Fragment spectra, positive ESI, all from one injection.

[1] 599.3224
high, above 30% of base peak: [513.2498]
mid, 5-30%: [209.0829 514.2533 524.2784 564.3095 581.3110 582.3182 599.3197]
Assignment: Precursor loses H2O to 581.3110. Candidate ion formulas, none certain: C30H48N4NaO5S+, score 0.12. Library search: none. tR 375 s.

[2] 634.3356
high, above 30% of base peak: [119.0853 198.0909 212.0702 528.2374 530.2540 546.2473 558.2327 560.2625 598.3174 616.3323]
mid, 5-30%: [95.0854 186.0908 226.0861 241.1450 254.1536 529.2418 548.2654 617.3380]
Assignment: Low-mass fragments fit 119.0853 C9H11+, 95.0854 C7H11+. No formula scored well. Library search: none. tR 376 s.

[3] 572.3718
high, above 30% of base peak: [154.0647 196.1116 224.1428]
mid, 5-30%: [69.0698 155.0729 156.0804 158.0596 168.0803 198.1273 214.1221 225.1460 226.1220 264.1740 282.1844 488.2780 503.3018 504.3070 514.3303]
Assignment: Candidate ion formulas, none certain: C37H50NO4+, score 0.75. Under C37H50NO4+: peaks explained: 514.3303 C34H44NO3+, 488.2780 C31H38NO4+, 282.1844 C19H24NO+, 264.1740 C19H22N+, 226.1220 C15H16NO+, 224.1428 C16H18N+, 214.1221 C14H16NO+, 198.1273 C14H16N+, 196.1116 C14H14N+, 168.0803 C12H10N+, 158.0596 C10H8NO+, 156.0804 C11H10N+, 154.0647 C11H8N+, 69.0698 C5H9+. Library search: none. tR 380 s.

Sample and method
Organism listed for the study: Alternaria
Instrument: Q Exactive
Material: fungal culture extract
Extract: ethyl acetate
Time: 3 weeks
Method: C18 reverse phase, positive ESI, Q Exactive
Dataset: Chemical and Genetic Fungal Diversity
MassIVE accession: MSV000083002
